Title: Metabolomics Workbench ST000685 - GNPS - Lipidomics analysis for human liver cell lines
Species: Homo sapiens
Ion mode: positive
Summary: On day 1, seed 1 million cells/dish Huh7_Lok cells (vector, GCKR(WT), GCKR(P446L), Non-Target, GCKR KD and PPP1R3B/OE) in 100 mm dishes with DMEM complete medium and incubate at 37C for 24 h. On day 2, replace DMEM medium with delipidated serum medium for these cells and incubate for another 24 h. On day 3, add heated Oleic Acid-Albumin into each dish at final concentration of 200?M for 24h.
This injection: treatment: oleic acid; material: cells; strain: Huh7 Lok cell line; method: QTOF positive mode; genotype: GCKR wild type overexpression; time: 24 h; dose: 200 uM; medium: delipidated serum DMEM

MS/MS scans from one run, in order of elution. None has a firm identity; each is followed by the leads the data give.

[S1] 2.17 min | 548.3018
peakList = [(119.085, 59, "C9H11+"), (133.064, 13, "C9H9O+"), (135.080, 2), (235.147, 3), (263.127, 16, "C15H19O4+"), (307.117, 5, "C16H19O6+"), (397.200, 14, "C24H29O5+"), (411.180, 7, "C24H27O6+"), (489.237, 3), (489.284, 2), (531.274, 100, "C33H39O6+ loss of NH3"), (548.306, 35, "C33H42NO6+ precursor")]
Likely formula C33H38O6 ([M+NH4]+, ion C33H42NO6+).

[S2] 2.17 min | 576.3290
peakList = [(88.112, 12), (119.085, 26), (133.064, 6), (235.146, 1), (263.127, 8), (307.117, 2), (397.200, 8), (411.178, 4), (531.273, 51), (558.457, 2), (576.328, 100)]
Candidate ion formulas, none certain: C28H51NO9P+ (90% of fragment height). By mass alone: 119.085 C9H11+, 88.112 C5H14N+.

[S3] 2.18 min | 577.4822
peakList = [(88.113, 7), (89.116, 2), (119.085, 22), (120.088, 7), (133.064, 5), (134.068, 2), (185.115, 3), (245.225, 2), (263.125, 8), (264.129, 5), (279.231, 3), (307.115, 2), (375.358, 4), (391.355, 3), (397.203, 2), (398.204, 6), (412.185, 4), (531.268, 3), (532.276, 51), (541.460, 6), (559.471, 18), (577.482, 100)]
Precursor loses H2O to 559.471, 2 H2O to 541.460. By mass alone: 119.085 C9H11+, 88.113 C5H14N+.

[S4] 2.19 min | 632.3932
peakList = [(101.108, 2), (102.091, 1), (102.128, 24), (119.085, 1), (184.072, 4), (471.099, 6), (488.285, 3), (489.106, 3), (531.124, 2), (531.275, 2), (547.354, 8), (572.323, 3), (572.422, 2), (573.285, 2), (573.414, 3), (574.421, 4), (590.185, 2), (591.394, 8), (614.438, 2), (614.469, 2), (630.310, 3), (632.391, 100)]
By mass alone: 119.085 C9H11+, 102.128 C6H16N+, 102.091 C5H12NO+, 101.108 C5H13N2+.

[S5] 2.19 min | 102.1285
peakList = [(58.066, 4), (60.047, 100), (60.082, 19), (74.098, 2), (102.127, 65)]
Best ion formula, uncertain: C6H16N+. Some main peaks are unassigned, so the spectrum may be mixed.

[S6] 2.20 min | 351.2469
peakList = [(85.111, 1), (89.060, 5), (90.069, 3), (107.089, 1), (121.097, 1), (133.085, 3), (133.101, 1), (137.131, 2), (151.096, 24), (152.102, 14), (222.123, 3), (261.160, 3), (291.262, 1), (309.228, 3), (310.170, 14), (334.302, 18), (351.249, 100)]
By mass alone: 137.131 C10H17+, 89.060 C4H9O2+. Commonly read as 89.060 (polyethylene glycol unit), though other structures fit.

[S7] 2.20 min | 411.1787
peakList = [(105.070, 5, "C8H9+"), (111.046, 2), (119.086, 3), (133.064, 100, "C9H9O+"), (135.079, 3), (213.093, 4), (215.104, 6), (261.110, 6, "C15H17O4+"), (277.106, 11, "C15H17O5+"), (295.190, 2), (308.154, 5), (310.169, 33), (327.077, 7), (328.180, 2), (351.193, 4), (351.223, 7), (369.127, 3), (383.329, 3), (393.162, 2), (411.179, 100, "C24H27O6+ precursor")]
Best ion formula, uncertain: C24H27O6+.

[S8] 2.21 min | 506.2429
peakList = [(147.020, 7, "C5H8O3P+"), (181.025, 3), (184.073, 3), (240.098, 2), (321.029, 28, "C11H15O7P2+"), (365.303, 4), (377.091, 79, "C15H23O7P2+"), (433.153, 42, "C19H31O7P2+ loss of C4H11N"), (489.215, 100, "C23H39O7P2+ loss of NH3"), (506.243, 21, "C23H42NO7P2+ precursor")]
Likely formula C23H38O7P2 ([M+NH4]+, ion C23H42NO7P2+).
Possible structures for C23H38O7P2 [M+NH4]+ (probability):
- CC(C)(C)c1cc(C(C)(C)C)c(OP2OCC3(CO2)COP(=O)(O)OC3)c(C(C)(C)C)c1 (in silico), p=0.18
- none of these, p=0.82

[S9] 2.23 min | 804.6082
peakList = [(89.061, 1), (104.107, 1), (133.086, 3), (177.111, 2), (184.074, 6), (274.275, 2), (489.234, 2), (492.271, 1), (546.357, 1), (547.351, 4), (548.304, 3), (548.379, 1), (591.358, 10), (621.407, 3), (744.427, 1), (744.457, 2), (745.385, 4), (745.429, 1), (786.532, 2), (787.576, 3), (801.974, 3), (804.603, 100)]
By mass alone: 133.086 C6H13O3+, 104.107 C5H14NO+. Commonly read as 133.086 (polyethylene glycol unit), 104.107 (choline), though other structures fit.

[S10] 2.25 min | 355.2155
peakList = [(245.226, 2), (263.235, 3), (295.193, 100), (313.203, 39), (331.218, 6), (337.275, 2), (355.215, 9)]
Precursor loses C2H2O to 313.203, C2H4O2 to 295.193.

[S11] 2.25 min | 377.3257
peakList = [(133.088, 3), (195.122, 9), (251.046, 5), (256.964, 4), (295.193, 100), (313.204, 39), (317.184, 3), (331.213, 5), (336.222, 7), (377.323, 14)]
Ion formula C21H45O5+; adduct and structure open. Another ion of the same compound would help confirm this.

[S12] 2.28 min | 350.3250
peakList = [(89.060, 16), (133.085, 7), (149.024, 3), (151.095, 100, "C6H15O4+"), (333.298, 27, "C19H41O4+ loss of NH3"), (350.323, 17, "C19H44NO4+ precursor")]
[M+NH4]+ of C19H40O4; a weak lead is 2-[2-(2-tridecoxyethoxy)ethoxy]ethanol, CCCCCCCCCCCCCOCCOCCOCCO or something close to it. Likely class: Organooxygen compounds.
Possible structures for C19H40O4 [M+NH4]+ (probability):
- 2-[2-(2-tridecoxyethoxy)ethoxy]ethanol, CCCCCCCCCCCCCOCCOCCOCCO, p=0.51
- none of these, p=0.49

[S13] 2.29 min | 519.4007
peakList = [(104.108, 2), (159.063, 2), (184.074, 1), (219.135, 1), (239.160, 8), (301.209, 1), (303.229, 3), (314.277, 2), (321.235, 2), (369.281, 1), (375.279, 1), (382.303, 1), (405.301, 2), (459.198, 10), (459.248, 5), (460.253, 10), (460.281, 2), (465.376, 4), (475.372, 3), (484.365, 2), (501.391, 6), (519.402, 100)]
Precursor loses H2O to 501.391.

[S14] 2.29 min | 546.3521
peakList = [(86.097, 1), (104.107, 3, "C5H14NO+"), (146.981, 12, "C2H5NaO4P+"), (341.305, 16, "C21H41O3+"), (487.280, 56, "C23H45NaO7P+ loss of C3H9N"), (546.353, 100, "C26H54NNaO7P+ precursor")]
Probably LPC 18:0, C26H54NO7P, as [M+Na]+.

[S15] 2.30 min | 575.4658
peakList = [(121.100, 2, "C9H13+"), (185.118, 3), (279.230, 4, "C18H31O2+"), (291.229, 2), (305.246, 1, "C20H33O2+"), (323.280, 1), (389.339, 8, "C26H45O2+"), (403.353, 2), (412.304, 4), (425.346, 2), (427.349, 3), (447.350, 1), (451.356, 1), (459.379, 2), (461.362, 5, "C29H49O4+"), (463.339, 4, "C28H47O5+"), (515.342, 3), (521.434, 2, "C36H57O2+ loss of 3 H2O"), (539.435, 3), (557.379, 2), (557.453, 27, "C36H61O4+ loss of H2O"), (575.466, 100, "C36H63O5+ precursor")]
Best ion formula, uncertain: C36H63O5+.

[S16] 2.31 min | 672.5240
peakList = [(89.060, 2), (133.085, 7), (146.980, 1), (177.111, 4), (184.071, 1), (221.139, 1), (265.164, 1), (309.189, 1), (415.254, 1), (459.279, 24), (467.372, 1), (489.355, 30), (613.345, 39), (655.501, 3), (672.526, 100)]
Ion formula C34H74NO11+; adduct and structure open. A better scan would help confirm this.

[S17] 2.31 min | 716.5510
peakList = [(89.060, 2, "C4H9O2+"), (133.085, 4, "C6H13O3+"), (177.111, 2, "C8H17O4+"), (184.073, 4, "C9H12O4+•"), (221.136, 2), (228.269, 1, "C15H34N+"), (353.229, 1), (437.214, 1), (489.357, 3), (503.306, 17, "C22H47O12+"), (533.323, 1), (533.346, 1), (533.382, 6), (613.344, 1), (631.329, 1), (656.418, 4), (656.450, 2), (657.321, 3), (657.371, 8), (699.528, 7, "C36H75O12+ loss of NH3"), (714.273, 1), (716.553, 100, "C36H78NO12+ precursor")]
[M+NH4]+ of C36H74O12; a weak lead is CCCCCCCCCCCCCCOCCOCCOCCOCCOCCOCCOCCOCCOCCOCCOCCO or something close to it. Likely class: Organooxygen compounds.
Possible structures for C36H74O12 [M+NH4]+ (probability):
- CCCCCCCCCCCCCCOCCOCCOCCOCCOCCOCCOCCOCCOCCOCCOCCO, p=0.58
- none of these, p=0.42

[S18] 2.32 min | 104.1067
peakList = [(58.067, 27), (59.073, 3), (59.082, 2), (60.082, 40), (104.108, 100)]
Ion formula C5H14NO+; adduct and structure open. A better scan would help confirm this.

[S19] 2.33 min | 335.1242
peakList = [(71.084, 3, "C5H11+"), (93.069, 1, "C7H9+"), (121.069, 2), (133.097, 1), (149.022, 12, "C8H5O3+"), (317.285, 2), (335.123, 100, "C19H20NaO4+ precursor")]
[M+Na]+ of C19H20O4; probably Benzyl butyl phthalate, CCCCOC(=O)c1ccccc1C(=O)OCc1ccccc1 or a near isomer. Likely class: Benzene and substituted derivatives. Another ion of the same compound would help confirm this.

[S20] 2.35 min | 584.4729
peakList = [(89.060, 5, "C4H9O2+"), (133.085, 11, "C6H13O3+"), (177.111, 6, "C8H17O4+"), (221.139, 2, "C10H21O5+"), (265.164, 1), (283.174, 1), (327.201, 2, "C14H31O8+"), (371.228, 40, "C16H35O9+"), (526.375, 1), (554.334, 2), (554.839, 1), (567.446, 5, "C30H63O9+ loss of NH3"), (584.473, 100, "C30H66NO9+ precursor")]
[M+NH4]+ of C30H62O9; a weak lead is CCCCCCCCCCCCCCOCCOCCOCCOCCOCCOCCOCCOCCO or something close to it. Likely class: Organooxygen compounds.
Possible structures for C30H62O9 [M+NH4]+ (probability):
- CCCCCCCCCCCCCCOCCOCCOCCOCCOCCOCCOCCOCCO, p=0.39
- CCCCCCCCCCCCC(C)OCCOCCOCCOCCOCCOCCOCCOCCO (in silico), p=0.05
- none of these, p=0.56

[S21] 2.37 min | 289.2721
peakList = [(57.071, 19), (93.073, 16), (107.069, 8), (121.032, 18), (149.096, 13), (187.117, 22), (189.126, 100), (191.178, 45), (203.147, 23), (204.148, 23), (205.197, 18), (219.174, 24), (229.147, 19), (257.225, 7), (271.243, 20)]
By mass alone: 107.069 C4H11O3+.

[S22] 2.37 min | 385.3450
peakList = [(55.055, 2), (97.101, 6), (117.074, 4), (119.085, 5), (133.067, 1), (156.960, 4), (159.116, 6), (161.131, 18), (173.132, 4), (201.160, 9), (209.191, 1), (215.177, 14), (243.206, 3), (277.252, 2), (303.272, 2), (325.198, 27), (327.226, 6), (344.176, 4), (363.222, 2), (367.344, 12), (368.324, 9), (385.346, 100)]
By mass alone: 173.132 C13H17+, 159.116 C12H15+, 119.085 C9H11+, 97.101 C7H13+, 55.055 C4H7+.
